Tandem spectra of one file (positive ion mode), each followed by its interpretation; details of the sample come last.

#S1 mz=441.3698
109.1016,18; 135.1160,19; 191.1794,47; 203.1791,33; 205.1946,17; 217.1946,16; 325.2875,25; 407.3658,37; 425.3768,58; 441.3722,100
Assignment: Ion formula C30H49O2+; adduct and structure open. Eluted at 18.3 min.
Peak formulas, by exact mass: 109.1016 = C8H13+; 191.1794 = C14H23+; 203.1791 = C15H23+; 205.1946 = C15H25+; 217.1946 = C16H25+; 325.2875 = C24H37+; 441.3722 = C30H49O2+ precursor

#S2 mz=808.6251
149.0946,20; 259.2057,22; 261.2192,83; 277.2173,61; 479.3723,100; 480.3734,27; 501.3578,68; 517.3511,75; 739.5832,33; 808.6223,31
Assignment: Not annotated. Eluted at 18.3 min.

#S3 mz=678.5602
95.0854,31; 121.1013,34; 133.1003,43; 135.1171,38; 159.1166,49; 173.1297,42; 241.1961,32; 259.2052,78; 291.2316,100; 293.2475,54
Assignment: Best ion formula, uncertain: C41H76NO6+. Eluted at 18.3 min.
Peak formulas, by exact mass: 95.0854 = C7H11+; 259.2052 = C18H27O+; 291.2316 = C19H31O2+; 293.2475 = C19H33O2+

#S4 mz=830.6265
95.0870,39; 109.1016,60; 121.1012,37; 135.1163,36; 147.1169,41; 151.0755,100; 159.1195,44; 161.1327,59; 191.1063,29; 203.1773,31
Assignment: Small ions: 109.1016 C8H13+. Eluted at 18.4 min.

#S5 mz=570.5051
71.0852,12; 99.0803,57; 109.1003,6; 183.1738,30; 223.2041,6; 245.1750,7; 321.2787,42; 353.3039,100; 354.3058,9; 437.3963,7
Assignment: Best ion formula, uncertain: C34H68NO5+. Eluted at 18.3 min.
Peak formulas, by exact mass: 71.0852 = C5H11+; 99.0803 = C6H11O+; 109.1003 = C8H13+; 183.1738 = C12H23O+; 223.2041 = C15H27O+; 245.1750 = C13H25O4+; 353.3039 = C22H41O3+; 437.3963 = C28H53O3+

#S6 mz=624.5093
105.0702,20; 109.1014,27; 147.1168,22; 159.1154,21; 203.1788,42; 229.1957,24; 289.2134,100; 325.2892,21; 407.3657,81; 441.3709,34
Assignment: Small ions: 109.1014 C8H13+, 105.0702 C8H9+. Eluted at 18.3 min.

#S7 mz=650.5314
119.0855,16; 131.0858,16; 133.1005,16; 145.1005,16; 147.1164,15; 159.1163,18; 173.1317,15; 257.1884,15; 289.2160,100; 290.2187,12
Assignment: Ion C39H72NO6+, likely [M+NH4]+ of C39H68O6; structure open. Eluted at 18.3 min.
Peak formulas, by exact mass: 119.0855 = C9H11+; 131.0858 = C10H11+; 173.1317 = C13H17+; 257.1884 = C18H25O+; 289.2160 = C19H29O2+

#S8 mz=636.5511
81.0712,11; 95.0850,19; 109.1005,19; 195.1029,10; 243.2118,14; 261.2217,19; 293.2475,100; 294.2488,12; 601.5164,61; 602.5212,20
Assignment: Best ion formula, uncertain: C39H74NO5+. Eluted at 18.4 min.
Peak formulas, by exact mass: 95.0850 = C7H11+; 109.1005 = C8H13+; 195.1029 = C14H13N+•; 261.2217 = C18H29O+; 293.2475 = C19H33O2+; 601.5164 = C39H69O4+ (loss of H2O + NH3)

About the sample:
Source given for the study: eudicotyledons
Acquired on: Maxis II q-TOF
Preparation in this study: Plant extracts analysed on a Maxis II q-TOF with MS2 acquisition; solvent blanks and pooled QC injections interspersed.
Study: Various plant parts
